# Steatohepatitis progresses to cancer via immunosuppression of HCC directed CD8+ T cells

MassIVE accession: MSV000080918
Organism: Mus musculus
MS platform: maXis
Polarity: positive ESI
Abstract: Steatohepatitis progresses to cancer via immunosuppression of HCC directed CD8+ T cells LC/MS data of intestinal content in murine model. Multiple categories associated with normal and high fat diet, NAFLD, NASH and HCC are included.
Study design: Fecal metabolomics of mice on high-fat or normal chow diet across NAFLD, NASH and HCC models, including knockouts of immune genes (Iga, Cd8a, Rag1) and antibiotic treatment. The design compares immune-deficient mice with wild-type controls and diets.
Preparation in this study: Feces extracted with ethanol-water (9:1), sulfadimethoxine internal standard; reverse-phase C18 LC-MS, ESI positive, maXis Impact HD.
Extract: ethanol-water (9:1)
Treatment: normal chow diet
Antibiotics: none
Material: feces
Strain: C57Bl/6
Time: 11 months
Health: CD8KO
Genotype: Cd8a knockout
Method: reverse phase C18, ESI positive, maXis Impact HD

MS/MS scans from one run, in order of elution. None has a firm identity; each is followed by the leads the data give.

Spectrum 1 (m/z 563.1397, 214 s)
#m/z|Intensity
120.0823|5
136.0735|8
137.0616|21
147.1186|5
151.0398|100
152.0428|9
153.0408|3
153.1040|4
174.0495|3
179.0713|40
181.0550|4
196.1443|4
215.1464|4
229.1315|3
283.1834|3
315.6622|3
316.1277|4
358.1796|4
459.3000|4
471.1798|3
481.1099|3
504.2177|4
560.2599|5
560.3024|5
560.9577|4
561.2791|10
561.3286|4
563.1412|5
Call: Tentative composition C26H27O14+.
Assigned peaks: m/z 563.1412 precursor | m/z 215.1464 C15H19O+ | m/z 179.0713 C10H11O3+ | m/z 151.0398 C8H7O3+ | m/z 147.1186 C11H15+ | m/z 137.0616 C8H9O2+

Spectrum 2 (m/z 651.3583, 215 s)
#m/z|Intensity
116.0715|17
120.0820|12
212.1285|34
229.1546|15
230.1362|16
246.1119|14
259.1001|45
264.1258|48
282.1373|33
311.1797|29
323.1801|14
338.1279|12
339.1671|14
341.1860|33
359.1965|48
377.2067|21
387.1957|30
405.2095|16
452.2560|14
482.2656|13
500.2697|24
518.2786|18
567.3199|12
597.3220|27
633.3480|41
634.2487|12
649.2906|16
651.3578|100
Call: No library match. Ranked ion formulas (unconfirmed): C39H47N4O5+ (score 0.13, explains 96%). Precursor loses H2O to 633.3480. Low-mass fragments fit 120.0820 C8H10N+, 116.0715 C5H10NO2+.

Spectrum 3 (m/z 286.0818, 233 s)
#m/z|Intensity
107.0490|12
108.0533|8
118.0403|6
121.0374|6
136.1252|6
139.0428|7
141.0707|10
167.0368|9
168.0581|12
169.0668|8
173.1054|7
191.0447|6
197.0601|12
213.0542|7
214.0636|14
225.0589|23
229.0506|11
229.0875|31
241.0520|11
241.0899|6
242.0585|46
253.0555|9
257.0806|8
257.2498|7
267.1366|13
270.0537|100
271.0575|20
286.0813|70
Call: Tentative composition C16H13O5+. The selected precursor is its M+1 isotope peak.

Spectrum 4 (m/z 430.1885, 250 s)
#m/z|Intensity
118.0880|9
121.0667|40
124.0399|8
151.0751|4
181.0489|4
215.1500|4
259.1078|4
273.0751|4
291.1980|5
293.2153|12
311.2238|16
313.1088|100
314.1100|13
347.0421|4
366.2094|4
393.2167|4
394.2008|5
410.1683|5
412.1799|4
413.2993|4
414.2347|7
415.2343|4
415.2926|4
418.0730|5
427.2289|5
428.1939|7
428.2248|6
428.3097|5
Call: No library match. Ranked ion formulas (unconfirmed): C20H32NO7S+ (score 0.20, explains 67%). Low-mass fragments fit 118.0880 C5H12NO2+.

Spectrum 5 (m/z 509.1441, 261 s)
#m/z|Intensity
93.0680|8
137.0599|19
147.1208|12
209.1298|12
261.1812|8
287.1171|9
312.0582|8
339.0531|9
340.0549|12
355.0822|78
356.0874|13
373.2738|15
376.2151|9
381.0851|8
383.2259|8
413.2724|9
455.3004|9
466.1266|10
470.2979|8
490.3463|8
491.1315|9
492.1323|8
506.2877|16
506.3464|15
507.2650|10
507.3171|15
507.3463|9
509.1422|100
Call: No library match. Ranked ion formulas (unconfirmed): C17H30N2NaO12S+ (score 0.08, explains 58%). Precursor loses H2O to 491.1315.

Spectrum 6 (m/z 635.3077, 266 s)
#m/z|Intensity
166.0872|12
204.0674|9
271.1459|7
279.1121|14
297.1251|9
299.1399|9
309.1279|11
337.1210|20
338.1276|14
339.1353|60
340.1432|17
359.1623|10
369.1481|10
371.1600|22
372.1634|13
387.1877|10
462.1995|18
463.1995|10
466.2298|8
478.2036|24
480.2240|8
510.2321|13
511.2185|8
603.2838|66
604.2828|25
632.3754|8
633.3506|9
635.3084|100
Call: Ion C34H43N4O8+, likely [M+H]+ of C34H42N4O8; structure open.
Assigned peaks: m/z 635.3084 precursor | m/z 603.2838 C33H39N4O7+ (loss of CH4O) | m/z 466.2298 C27H32NO6+ | m/z 463.1995 C25H27N4O5+ | m/z 297.1251 C17H17N2O3+ | m/z 271.1459 C16H19N2O2+ | m/z 204.0674 C11H10NO3+ | m/z 166.0872 C9H12NO2+
Candidates for C34H42N4O8 [M+H]+, with the chance of each: CCC1=C(C)C(Cc2[nH]c(C3c4[nH]c(CC5NC(=O)C(C)=C5CCO)c(C)c4C(=O)C3C(=O)OC)c(CCC(=O)O)c2C)NC1=O (in silico): 0.21 | none of these: 0.79

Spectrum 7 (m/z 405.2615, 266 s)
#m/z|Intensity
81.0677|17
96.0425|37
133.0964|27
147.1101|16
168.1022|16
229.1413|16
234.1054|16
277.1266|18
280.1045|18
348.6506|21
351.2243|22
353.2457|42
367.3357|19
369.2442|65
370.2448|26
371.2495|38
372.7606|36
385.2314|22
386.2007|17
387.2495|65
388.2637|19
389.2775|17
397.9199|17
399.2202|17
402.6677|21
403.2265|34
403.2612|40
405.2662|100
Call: Tentative composition C24H37O5+. This scan alone may not settle the call. Much of the strong signal is not assigned to this ion.

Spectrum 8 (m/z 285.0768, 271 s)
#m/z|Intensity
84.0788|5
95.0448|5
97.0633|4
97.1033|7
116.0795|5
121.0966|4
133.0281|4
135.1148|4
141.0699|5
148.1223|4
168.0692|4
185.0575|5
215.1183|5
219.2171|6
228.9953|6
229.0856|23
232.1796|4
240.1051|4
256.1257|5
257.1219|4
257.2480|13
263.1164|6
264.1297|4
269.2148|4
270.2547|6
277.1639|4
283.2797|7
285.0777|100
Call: Tentative composition C16H13O5+.

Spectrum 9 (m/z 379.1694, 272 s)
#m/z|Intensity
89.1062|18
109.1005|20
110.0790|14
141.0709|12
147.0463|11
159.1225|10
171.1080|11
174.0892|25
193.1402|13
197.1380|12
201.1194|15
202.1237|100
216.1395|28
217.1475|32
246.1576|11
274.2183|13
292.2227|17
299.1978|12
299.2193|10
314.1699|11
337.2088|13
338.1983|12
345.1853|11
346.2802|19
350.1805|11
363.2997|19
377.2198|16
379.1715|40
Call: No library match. No confident formula. Precursor loses H2S to 345.1853. Low-mass fragments fit 89.1062 C4H13N2+.

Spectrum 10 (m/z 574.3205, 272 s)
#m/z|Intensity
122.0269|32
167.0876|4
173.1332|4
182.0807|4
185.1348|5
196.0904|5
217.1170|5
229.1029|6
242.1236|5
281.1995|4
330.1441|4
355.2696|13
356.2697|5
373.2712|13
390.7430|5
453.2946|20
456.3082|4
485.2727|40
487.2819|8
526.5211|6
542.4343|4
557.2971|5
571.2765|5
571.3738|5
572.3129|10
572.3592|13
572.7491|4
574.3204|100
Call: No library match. No confident formula. Precursor loses NH3 to 557.2971.

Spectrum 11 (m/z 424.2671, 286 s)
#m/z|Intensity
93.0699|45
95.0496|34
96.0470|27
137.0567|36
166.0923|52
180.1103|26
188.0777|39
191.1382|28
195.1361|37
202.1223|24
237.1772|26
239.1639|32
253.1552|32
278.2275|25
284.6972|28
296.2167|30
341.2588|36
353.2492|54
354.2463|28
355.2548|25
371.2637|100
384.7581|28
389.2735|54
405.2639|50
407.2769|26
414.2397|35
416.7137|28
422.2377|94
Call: Tentative composition C21H39NNaO6+. Another ion of the same compound would help confirm this.

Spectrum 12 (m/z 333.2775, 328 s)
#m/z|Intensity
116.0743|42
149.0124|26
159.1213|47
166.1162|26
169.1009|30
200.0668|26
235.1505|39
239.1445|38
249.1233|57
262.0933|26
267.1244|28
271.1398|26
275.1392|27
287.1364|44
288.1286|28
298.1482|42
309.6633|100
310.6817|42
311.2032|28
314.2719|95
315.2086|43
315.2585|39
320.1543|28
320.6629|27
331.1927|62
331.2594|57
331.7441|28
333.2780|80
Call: Tentative composition C20H38NaO2+. Another ion of the same compound would help confirm this. Much of the strong signal is not assigned to this ion.

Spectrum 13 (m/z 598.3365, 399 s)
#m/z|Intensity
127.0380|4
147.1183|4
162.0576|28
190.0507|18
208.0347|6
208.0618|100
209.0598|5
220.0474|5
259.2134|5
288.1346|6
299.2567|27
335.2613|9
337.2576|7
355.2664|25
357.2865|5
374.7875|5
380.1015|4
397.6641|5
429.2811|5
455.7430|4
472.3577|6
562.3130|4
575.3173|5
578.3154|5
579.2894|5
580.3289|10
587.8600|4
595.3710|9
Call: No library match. Ranked ion formulas (unconfirmed): C27H53NO11P+ (score 0.46, explains 82%); C34H48NO8+ (score 0.35, explains 78%); C32H49NNaO8+ (score 0.11, explains 82%).

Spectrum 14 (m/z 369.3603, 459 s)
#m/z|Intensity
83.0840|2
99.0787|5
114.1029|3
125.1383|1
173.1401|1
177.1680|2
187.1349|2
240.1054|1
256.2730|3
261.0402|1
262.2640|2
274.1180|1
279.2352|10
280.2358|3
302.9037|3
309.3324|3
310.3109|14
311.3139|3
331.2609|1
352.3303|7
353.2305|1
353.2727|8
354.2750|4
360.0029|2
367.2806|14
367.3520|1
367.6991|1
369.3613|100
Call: Tentative composition C21H45N4O+. This scan alone may not settle the call.

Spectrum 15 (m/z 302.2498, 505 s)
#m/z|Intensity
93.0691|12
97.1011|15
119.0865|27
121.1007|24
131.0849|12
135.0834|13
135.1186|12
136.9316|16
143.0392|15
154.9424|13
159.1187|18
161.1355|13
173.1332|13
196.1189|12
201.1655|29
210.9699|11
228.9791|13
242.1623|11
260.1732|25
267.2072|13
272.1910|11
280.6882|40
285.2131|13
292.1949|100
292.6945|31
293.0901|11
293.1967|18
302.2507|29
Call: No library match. No confident formula. Low-mass fragments fit 135.1186 C10H15+, 97.1011 C7H13+.

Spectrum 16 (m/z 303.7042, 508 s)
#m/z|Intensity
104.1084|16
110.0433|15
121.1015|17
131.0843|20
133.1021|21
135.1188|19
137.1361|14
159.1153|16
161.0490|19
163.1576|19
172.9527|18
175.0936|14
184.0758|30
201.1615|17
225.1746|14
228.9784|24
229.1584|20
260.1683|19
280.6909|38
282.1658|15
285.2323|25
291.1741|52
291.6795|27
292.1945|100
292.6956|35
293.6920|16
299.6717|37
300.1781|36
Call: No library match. No confident formula.

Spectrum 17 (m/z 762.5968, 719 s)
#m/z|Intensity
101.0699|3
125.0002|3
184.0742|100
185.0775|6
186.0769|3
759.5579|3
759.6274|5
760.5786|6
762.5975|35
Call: Likely the lipid PC 34:0 (C42H84NO8P, [M+H]+). This scan alone may not settle the call.
Assigned peaks: m/z 762.5975 precursor | m/z 184.0742 C5H15NO4P+

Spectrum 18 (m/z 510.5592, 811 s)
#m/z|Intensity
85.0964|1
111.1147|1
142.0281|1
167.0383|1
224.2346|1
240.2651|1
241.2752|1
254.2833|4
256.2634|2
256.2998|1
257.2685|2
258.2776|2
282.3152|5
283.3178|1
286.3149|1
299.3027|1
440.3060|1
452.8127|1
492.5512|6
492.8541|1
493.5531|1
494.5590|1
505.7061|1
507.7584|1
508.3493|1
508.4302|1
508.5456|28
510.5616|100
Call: The ion is C34H72NO+.

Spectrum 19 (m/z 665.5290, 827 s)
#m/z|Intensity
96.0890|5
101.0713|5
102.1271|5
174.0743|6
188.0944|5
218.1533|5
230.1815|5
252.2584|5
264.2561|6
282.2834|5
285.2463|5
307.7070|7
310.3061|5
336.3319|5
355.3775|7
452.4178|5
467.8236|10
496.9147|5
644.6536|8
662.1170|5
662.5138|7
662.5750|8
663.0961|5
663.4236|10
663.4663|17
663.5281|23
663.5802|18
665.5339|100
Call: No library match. No confident formula. Low-mass fragments fit 102.1271 C6H16N+, 101.0713 C4H9N2O+.

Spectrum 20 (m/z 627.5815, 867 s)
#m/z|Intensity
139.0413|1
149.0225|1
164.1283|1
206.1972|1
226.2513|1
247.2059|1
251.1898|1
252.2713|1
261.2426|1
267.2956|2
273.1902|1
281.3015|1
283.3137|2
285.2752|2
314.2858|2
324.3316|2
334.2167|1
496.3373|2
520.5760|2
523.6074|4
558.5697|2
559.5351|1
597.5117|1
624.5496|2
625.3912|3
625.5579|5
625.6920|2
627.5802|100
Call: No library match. No confident formula. Low-mass fragments fit 164.1283 C7H18NO3+.

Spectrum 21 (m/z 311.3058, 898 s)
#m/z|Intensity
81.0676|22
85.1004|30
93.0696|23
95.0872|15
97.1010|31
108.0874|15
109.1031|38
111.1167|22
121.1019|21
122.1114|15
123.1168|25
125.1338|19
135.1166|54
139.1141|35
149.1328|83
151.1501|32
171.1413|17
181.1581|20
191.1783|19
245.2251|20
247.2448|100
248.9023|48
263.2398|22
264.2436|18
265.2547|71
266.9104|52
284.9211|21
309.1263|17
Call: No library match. Ranked ion formulas (unconfirmed): C19H39N2O+ (score 0.37, explains 73%). Low-mass fragments fit 151.1501 C11H19+, 139.1141 C9H15O+, 125.1338 C9H17+, 111.1167 C8H15+, 109.1031 C8H13+, 97.1010 C7H13+, 95.0872 C7H11+, 85.1004 C6H13+.
